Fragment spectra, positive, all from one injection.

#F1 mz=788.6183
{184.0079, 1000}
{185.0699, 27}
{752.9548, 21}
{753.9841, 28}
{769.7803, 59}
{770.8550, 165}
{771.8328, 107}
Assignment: Tentative composition C44H87NO8P+. Likely class: Glycerophospholipids. (p = 0.77). Eluted at 73.7 min.

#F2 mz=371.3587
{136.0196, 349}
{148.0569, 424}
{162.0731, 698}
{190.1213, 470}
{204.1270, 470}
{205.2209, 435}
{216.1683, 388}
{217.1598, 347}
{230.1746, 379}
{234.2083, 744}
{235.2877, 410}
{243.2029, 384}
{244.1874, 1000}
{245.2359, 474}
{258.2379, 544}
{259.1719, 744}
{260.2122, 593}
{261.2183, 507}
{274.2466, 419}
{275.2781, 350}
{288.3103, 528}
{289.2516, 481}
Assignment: Tentative composition C27H45+. The selected precursor is its M+2 isotope peak. Eluted at 74.4 min.

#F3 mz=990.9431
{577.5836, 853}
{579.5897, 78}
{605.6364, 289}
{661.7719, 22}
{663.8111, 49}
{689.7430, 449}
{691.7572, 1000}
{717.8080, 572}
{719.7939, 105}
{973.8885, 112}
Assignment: Tentative composition C63H124NO6+. (p = 0.77). Eluted at 74.5 min.

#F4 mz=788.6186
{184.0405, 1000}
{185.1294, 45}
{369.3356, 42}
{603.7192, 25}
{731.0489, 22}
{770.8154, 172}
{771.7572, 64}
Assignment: Likely the lipid PC 36:1 (C44H86NO8P, [M+H]+). This scan alone may not settle the call. (p = 0.70). Eluted at 74.8 min.

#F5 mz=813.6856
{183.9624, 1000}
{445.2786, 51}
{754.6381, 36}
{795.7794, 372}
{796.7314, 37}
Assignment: Tentative composition C47H94N2O6P+. This scan alone may not settle the call. Some main peaks are unassigned, so the spectrum may be mixed. Eluted at 75.0 min.

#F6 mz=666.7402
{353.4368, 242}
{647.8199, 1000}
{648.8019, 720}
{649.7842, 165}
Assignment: Likely inorganic or metal-containing ion. (p = 0.65). Eluted at 76.5 min.

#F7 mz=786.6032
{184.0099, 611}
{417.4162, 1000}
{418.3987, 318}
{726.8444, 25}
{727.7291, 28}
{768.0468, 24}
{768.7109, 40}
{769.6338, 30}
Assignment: Tentative composition C44H85NO8P+. Some main peaks are unassigned, so the spectrum may be mixed. Eluted at 76.9 min.

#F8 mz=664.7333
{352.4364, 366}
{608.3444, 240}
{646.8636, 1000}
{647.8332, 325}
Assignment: Likely inorganic or metal-containing ion. (p = 0.80). Eluted at 76.9 min.

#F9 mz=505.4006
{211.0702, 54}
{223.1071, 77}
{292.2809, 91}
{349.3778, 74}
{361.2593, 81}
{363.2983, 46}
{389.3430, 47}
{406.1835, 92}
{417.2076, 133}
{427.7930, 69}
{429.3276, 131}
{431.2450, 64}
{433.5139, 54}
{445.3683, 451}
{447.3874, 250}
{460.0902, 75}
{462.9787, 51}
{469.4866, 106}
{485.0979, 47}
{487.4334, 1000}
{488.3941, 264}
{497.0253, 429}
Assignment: Tentative composition C30H53N2O4+. This scan alone may not settle the call. Some main peaks are unassigned, so the spectrum may be mixed. Eluted at 77.6 min.

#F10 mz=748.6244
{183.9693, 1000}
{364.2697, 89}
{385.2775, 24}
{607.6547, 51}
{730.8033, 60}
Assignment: The ion is C42H87NO7P+. This scan alone may not settle the call. Eluted at 77.8 min.

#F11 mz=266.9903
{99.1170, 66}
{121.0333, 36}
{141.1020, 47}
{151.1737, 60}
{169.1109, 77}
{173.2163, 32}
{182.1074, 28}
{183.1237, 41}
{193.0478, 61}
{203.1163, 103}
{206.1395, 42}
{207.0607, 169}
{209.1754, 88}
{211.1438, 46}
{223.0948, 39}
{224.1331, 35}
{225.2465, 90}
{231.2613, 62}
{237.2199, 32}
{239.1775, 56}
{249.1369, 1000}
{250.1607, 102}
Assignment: Likely inorganic or metal-containing ion. This scan alone may not settle the call. (p = 0.78). Eluted at 78.3 min.

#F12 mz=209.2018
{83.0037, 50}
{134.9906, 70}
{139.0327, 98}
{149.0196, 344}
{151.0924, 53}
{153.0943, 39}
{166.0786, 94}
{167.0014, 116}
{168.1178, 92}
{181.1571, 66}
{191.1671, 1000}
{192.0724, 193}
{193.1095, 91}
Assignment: Likely formula C13H24N2 ([M+H]+, ion C13H25N2+). This scan alone may not settle the call. (p = 0.75). Eluted at 78.5 min.

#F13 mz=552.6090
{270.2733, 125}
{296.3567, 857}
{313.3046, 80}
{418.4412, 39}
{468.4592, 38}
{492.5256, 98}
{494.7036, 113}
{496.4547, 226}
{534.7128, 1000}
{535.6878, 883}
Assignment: Likely inorganic or metal-containing ion. (p = 0.80). Eluted at 78.8 min.

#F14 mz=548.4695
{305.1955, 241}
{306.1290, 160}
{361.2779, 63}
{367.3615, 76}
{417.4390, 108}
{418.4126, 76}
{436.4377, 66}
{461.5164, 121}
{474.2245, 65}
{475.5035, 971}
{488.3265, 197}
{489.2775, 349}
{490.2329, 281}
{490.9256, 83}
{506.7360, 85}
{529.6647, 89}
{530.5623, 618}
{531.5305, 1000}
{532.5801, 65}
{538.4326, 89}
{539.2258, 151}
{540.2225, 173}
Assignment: Tentative composition C34H62NO4+. This scan alone may not settle the call. Some main peaks are unassigned, so the spectrum may be mixed. Eluted at 79.1 min.

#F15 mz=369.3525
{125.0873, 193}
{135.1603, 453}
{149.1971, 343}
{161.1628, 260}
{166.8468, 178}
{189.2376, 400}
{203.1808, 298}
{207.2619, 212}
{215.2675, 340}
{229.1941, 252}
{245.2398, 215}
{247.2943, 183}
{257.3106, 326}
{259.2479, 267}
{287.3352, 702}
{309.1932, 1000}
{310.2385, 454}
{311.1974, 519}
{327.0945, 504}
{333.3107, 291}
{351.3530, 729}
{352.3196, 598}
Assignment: The ion is C27H45+. This scan alone may not settle the call. Some main peaks are unassigned, so the spectrum may be mixed. Eluted at 79.8 min.

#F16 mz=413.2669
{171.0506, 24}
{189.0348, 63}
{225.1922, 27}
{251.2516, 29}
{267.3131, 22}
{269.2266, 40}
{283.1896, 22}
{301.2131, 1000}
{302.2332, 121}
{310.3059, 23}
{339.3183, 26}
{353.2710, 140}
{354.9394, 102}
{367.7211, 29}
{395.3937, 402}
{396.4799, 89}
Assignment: Tentative composition C24H38NaO4+. (p = 0.68). Eluted at 79.9 min.
Ranked candidates for C24H38O4 [M+Na]+: 0.07 Diisooctyl phthalate, CC(C)CCCCCOC(=O)c1ccccc1C(=O)OCCCCCC(C)C | 0.04 Dioctyl Phthalate, CCCCCCCCOC(=O)c1ccccc1C(=O)OCCCCCCCC | 0.89 none of these

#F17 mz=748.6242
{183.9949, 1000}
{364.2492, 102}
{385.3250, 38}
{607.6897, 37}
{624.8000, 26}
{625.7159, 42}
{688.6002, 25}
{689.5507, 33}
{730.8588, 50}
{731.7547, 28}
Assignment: Candidate ion formulas, none certain: C42H87NO7P+ 0.61. If right, neutral C42H86NO7P, [M+H]+. Eluted at 81.0 min.

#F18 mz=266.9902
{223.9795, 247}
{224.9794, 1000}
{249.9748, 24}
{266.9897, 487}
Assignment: Likely inorganic or metal-containing ion. (p = 0.80). Eluted at 81.4 min.

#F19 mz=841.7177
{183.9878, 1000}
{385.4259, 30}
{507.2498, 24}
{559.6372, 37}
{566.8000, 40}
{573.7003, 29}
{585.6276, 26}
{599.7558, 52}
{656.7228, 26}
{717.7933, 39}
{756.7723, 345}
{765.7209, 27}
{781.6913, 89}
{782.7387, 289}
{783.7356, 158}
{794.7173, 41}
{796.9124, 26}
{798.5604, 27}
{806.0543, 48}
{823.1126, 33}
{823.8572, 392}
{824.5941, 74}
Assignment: Tentative composition C49H98N2O6P+. This scan alone may not settle the call. Eluted at 81.5 min.

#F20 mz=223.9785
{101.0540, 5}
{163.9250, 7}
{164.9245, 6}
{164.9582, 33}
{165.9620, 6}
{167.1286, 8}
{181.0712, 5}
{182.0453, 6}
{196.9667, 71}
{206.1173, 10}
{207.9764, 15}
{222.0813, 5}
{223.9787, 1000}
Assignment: Likely inorganic or metal-containing ion. (p = 0.80). Eluted at 82.5 min.

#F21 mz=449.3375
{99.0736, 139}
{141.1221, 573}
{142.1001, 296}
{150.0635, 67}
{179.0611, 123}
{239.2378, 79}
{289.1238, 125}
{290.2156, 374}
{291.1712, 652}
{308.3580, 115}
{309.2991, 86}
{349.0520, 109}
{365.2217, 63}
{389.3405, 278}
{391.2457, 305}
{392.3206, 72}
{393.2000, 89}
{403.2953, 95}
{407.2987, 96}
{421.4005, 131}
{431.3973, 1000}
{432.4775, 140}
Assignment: Tentative composition C26H45N2O4+. Some main peaks are unassigned, so the spectrum may be mixed. Eluted at 83.3 min.

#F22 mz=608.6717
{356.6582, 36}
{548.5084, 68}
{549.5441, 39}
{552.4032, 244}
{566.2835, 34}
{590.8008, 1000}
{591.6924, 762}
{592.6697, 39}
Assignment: Likely inorganic or metal-containing ion. (p = 0.80). Eluted at 84.0 min.

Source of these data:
Species: Homo sapiens
MS platform: LTQ Orbitrap Velos
This injection: time: 48 h; material: primary lung fibroblasts; method: lipidomics LC-MS/MS, positive mode, HSS T3, LTQ Orbitrap Velos; treatment: icMERS-CoV infection
Dataset: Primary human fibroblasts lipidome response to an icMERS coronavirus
